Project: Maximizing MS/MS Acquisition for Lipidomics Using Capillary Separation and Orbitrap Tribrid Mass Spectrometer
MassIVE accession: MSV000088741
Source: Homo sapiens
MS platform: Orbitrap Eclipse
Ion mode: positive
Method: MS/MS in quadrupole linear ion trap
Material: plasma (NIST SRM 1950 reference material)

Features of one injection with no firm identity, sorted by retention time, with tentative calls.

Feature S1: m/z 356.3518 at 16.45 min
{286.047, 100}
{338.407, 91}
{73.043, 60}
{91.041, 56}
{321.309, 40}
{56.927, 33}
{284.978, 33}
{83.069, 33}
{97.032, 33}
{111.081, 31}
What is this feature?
Ion formula probably C22H46NO2+. Much of the strong signal is not assigned to this ion.

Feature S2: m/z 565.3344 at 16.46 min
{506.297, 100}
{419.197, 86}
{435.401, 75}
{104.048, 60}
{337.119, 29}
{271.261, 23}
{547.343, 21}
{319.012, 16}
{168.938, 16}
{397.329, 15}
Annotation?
Unknown.

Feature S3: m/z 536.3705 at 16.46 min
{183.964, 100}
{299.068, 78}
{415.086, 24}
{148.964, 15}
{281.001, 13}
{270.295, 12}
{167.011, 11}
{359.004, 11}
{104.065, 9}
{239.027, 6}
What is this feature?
Ion formula probably C27H55NO7P+.

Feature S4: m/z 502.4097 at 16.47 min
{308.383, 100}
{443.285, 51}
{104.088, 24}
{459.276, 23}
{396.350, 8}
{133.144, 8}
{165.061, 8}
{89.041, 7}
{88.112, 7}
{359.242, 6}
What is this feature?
Not annotated.

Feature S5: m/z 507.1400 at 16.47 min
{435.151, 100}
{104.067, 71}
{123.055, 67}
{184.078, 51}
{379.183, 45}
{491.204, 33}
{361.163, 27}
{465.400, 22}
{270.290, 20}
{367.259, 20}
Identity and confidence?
No confident match or formula.

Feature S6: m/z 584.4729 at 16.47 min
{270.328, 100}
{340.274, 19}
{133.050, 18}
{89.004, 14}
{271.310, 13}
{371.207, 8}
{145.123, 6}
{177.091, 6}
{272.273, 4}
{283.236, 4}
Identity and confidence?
Composition C30H66NO9+; not identified further. This scan alone may not settle the call. Much of the strong signal is not assigned to this ion.

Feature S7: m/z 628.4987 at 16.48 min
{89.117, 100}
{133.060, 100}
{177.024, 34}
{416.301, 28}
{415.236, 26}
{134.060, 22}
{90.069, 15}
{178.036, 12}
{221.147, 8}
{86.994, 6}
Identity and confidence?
Ion formula probably C32H70NO10+. This scan alone may not settle the call. Much of the strong signal is not assigned to this ion.

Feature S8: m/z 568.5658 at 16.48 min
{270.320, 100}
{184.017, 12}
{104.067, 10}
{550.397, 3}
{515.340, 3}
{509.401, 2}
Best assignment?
Ion formula probably C36H74NO3+. This scan alone may not settle the call. Much of the strong signal is not assigned to this ion.

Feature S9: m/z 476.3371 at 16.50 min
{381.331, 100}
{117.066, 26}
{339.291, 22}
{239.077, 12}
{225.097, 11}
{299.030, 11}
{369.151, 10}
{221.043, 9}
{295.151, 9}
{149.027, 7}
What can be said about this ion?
Ion formula probably C28H46NO5+. Much of the strong signal is not assigned to this ion.

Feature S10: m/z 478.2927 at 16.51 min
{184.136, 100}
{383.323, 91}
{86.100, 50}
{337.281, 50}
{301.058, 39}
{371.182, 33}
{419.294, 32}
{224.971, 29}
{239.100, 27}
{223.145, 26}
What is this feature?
Ion formula probably C23H45NO7P+.

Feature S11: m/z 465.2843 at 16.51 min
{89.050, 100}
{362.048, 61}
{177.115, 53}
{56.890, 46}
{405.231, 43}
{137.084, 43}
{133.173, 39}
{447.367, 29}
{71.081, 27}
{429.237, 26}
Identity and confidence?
Ion formula probably C26H41O7+. This scan alone may not settle the call.

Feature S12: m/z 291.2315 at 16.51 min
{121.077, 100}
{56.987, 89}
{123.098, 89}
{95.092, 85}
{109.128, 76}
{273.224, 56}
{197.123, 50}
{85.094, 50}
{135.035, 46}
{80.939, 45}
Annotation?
Ion formula probably C19H31O2+. Much of the strong signal is not assigned to this ion.

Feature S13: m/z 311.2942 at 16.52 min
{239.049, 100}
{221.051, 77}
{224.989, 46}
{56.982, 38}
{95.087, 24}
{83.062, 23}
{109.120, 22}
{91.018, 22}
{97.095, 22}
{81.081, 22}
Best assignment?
Ion formula probably C20H39O2+. Much of the strong signal is not assigned to this ion.

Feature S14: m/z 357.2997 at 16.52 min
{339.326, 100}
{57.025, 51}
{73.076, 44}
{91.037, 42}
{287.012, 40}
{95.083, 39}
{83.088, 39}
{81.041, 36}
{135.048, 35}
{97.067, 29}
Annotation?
Ion formula probably C21H41O4+. Much of the strong signal is not assigned to this ion.

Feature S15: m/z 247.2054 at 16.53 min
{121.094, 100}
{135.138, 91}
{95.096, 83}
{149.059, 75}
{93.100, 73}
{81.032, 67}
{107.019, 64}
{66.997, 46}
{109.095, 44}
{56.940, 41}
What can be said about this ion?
No confident match or formula.
